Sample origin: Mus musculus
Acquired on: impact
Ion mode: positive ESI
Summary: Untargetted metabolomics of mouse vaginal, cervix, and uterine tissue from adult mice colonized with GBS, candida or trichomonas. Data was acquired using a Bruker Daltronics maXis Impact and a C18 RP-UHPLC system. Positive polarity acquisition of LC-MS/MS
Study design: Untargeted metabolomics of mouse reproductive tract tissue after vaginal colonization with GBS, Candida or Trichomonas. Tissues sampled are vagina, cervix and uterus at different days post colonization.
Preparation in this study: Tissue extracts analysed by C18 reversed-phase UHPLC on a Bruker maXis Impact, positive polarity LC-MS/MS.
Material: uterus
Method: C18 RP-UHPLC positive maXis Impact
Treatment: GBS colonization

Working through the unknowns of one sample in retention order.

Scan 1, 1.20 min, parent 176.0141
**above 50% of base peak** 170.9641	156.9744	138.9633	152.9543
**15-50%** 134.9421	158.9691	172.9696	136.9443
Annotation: Reads as inorganic or metal-containing ion. Confidence 0.80.

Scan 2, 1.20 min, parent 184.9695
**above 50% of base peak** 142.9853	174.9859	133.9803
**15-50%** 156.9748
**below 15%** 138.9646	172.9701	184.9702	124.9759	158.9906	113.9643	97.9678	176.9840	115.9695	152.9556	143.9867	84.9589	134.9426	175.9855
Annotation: Reads as inorganic or metal-containing ion. Confidence 0.80.

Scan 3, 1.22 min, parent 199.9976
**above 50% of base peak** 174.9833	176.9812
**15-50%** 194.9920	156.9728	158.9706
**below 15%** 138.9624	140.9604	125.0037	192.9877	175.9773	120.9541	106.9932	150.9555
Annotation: Reads as inorganic or metal-containing ion. Confidence 0.80.
